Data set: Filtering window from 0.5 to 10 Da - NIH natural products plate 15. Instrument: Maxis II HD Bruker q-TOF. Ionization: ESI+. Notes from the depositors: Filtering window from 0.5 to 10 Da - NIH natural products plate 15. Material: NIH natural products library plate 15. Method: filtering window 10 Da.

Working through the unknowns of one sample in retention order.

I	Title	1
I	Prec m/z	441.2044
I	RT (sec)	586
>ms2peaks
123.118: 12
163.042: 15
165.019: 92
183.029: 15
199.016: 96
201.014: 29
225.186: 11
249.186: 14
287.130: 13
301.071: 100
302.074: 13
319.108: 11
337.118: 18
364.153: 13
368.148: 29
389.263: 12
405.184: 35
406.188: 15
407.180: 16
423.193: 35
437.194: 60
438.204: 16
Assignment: Best ion formula, uncertain: C23H34ClO6+. A better scan would help confirm this.

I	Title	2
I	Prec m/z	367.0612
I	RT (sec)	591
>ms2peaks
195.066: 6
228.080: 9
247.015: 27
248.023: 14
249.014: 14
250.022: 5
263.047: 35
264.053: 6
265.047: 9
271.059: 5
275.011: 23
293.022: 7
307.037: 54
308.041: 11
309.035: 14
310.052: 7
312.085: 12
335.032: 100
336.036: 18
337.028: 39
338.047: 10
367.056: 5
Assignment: Likely formula C17H15ClO7 ([M+H]+, ion C17H16ClO7+). Estimated probability 0.89.
Assigned peaks: 367.056 precursor; 335.032 C16H12ClO6+ loss of CH4O; 307.037 C15H12ClO5+ loss of C2H4O2; 293.022 C14H10ClO5+ loss of C3H6O2; 275.011 C14H8ClO4+ loss of C3H8O3; 263.047 C14H12ClO3+; 248.023 C13H9ClO3+•; 195.066 C10H11O4+

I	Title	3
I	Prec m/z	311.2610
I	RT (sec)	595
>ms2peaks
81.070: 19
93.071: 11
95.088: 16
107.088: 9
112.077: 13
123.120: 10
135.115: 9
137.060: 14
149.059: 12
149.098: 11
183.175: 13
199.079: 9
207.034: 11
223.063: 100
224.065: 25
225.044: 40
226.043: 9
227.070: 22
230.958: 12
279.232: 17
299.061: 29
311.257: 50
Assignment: Losses from the precursor: CH4O to 279.232. By mass alone: 81.070 C6H9+.

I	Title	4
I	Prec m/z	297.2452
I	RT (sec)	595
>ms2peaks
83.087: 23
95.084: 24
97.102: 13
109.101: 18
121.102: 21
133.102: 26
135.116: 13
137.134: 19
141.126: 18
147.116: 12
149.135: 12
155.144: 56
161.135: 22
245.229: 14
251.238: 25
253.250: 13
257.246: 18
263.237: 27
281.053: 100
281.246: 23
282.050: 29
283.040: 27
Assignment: The ion is C18H33O3+.

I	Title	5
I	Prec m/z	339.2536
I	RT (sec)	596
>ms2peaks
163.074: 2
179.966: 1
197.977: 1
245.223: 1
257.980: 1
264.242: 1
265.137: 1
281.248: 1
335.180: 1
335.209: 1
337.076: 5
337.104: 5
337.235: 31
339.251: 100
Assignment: The ion is C18H36NaO4+.

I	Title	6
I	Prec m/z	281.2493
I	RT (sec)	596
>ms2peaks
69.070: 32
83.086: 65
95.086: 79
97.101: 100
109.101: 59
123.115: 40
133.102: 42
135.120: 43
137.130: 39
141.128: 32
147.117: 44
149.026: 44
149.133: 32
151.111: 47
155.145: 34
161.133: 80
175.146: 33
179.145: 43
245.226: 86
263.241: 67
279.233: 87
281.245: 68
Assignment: Losses from the precursor: 2 H2O to 245.226. Candidate ion formulas, none certain: C18H33O2+, score 0.86. Assuming C18H33O2+: peaks explained: 245.226 C18H29+, 151.111 C10H15O+, 149.133 C11H17+, 147.117 C11H15+, 141.128 C9H17O+, 133.102 C10H13+, 109.101 C8H13+, 97.101 C7H13+, 95.086 C7H11+, 83.086 C6H11+, 69.070 C5H9+.

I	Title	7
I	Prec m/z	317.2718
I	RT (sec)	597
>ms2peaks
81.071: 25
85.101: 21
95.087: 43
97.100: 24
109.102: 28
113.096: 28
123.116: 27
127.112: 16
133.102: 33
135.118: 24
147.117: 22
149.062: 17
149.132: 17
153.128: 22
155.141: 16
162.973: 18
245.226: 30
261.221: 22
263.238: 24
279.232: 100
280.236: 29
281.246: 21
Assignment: Likely formula C18H36O4 ([M+H]+, ion C18H37O4+).

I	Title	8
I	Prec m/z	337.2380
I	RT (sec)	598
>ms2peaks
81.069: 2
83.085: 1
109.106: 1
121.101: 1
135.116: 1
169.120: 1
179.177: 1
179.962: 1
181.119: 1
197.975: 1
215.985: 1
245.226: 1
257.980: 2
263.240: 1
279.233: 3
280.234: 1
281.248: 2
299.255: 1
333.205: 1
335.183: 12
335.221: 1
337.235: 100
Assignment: The ion is C18H34NaO4+. This ion alone may not settle the call.

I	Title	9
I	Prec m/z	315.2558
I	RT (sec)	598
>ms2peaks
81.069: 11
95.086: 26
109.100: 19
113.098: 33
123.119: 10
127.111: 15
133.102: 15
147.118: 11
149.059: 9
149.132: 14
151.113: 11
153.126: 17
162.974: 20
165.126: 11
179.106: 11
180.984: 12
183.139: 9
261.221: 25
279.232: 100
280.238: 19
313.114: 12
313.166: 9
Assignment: Best ion formula, uncertain: C18H35O4+. This ion alone may not settle the call. Estimated probability 0.81.
Assigned peaks: 279.232 C18H31O2+ loss of 2 H2O; 261.221 C18H29O+ loss of 3 H2O; 183.139 C11H19O2+; 151.113 C10H15O+; 149.132 C11H17+; 147.118 C11H15+; 133.102 C10H13+; 127.111 C8H15O+; 95.086 C7H11+; 81.069 C6H9+

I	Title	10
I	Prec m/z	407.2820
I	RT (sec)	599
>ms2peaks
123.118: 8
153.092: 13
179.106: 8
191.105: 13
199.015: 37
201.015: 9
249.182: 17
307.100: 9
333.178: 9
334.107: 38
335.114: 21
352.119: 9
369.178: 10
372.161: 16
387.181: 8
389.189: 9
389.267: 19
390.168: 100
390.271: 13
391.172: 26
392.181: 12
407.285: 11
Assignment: Best ion formula, uncertain: C24H39O5+. Much of the strong signal is not assigned to this ion.

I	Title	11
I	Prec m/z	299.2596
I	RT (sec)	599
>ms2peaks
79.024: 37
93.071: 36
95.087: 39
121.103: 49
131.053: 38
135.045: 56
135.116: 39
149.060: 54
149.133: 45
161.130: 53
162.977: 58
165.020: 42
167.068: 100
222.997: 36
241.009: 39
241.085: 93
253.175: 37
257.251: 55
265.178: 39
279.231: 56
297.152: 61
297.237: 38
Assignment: Best ion formula, uncertain: C18H35O3+. Much of the strong signal is not assigned to this ion.

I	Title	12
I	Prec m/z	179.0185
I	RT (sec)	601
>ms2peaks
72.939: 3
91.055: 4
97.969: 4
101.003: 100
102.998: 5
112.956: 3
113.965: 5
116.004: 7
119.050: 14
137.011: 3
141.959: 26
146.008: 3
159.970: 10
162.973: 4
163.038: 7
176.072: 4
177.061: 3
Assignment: The ion is C4H12NaO2S2+. A better scan would help confirm this. Estimated probability 0.91.
Assigned peaks: 101.003 C2H6NaOS+ loss of C2H6OS

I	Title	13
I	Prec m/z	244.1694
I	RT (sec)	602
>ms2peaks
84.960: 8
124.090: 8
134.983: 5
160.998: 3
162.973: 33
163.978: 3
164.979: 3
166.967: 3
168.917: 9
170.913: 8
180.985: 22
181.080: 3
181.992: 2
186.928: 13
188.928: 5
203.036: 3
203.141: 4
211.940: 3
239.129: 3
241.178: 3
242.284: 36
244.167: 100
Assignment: Best ion formula, uncertain: C14H23NNaO+. This ion alone may not settle the call. Much of the strong signal is not assigned to this ion.

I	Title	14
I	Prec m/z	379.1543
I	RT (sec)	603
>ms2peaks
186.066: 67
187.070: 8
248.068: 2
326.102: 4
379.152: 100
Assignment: [M+Na]+ of C21H24O5; best candidate, uncertain: C=CCc1ccc(OC(C)C(=O)c2ccc(OC)c(OC)c2)c(OC)c1. Class: Organooxygen compounds. Estimated probability 0.62.
Assigned peaks: 379.152 precursor; 186.066 C10H11NaO2+•
Candidates for C21H24O5 [M+Na]+, with the chance of each: C=CCc1ccc(OC(C)C(=O)c2ccc(OC)c(OC)c2)c(OC)c1, p=0.62; other, p=0.38

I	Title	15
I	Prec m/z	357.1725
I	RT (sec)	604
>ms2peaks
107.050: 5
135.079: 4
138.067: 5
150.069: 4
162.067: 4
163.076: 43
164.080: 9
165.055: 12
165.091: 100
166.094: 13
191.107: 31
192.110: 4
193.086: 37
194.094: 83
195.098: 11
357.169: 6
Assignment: [M+H]+ of C21H24O5; best candidate, uncertain: C=CCc1ccc(OC(C)C(=O)c2ccc(OC)c(OC)c2)c(OC)c1. Class: Organooxygen compounds. Estimated probability 0.56.
Assigned peaks: 357.169 precursor; 194.094 C11H14O3+•; 193.086 C11H13O3+; 191.107 C12H15O2+; 165.091 C10H13O2+; 165.055 C9H9O3+; 163.076 C10H11O2+; 107.050 C7H7O+
Candidates for C21H24O5 [M+H]+, with the chance of each: C=CCc1ccc(OC(C)C(=O)c2ccc(OC)c(OC)c2)c(OC)c1, p=0.56; other, p=0.44

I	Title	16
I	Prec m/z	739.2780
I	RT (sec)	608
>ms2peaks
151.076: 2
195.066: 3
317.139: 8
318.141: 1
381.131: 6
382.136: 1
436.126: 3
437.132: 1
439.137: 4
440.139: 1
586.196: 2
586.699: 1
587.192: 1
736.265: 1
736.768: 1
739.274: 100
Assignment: Best ion formula, uncertain: C40H44NaO12+. Estimated probability 0.53.
Assigned peaks: 739.274 precursor; 439.137 C22H24NaO8+; 381.131 C20H22NaO6+; 317.139 C18H21O5+; 195.066 C10H11O4+; 151.076 C9H11O2+

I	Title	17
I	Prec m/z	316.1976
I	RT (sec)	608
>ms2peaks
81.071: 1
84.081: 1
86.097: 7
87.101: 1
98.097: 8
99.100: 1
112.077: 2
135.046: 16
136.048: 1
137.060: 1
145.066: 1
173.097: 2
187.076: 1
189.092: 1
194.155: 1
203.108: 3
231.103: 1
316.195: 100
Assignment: By mass alone: 112.077 C6H10NO+, 98.097 C6H12N+, 86.097 C5H12N+, 84.081 C5H10N+, 81.071 C6H9+. Possible markers: 86.097 (leucine or isoleucine immonium).

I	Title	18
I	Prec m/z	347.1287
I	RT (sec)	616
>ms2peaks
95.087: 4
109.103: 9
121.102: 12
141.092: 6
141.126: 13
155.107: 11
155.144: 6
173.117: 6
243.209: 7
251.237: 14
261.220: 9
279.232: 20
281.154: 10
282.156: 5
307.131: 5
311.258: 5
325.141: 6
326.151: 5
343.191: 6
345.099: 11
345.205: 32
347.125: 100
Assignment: The ion is C20H20NaO4+. This ion alone may not settle the call.

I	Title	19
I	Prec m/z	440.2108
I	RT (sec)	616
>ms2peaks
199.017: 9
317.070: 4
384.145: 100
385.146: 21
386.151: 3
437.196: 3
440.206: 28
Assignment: Losses from the precursor: C4H8 to 384.145. Candidate ion formulas, none certain: C25H30NO6+, score 0.69.

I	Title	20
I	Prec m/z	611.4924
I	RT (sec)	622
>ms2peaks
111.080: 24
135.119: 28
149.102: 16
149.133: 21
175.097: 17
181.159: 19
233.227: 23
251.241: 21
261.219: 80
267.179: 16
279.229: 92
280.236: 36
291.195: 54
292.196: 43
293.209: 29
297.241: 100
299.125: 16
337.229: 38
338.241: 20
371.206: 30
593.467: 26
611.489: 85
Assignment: The ion is C36H67O7+. This ion alone may not settle the call.

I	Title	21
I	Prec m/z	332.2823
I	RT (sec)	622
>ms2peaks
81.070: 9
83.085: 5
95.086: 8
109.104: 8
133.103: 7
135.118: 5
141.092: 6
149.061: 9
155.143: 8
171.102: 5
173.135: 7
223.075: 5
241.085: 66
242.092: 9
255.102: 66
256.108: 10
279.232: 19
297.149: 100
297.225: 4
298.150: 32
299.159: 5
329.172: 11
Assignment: The ion is C18H38NO4+. A better scan would help confirm this. Much of the strong signal is not assigned to this ion.

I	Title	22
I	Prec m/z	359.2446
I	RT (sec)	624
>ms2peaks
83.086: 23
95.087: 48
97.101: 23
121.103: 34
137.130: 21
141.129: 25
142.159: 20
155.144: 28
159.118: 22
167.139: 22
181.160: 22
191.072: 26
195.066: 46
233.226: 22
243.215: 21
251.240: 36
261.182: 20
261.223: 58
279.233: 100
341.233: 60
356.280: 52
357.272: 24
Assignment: Best ion formula, uncertain: C19H35O6+. A better scan would help confirm this.
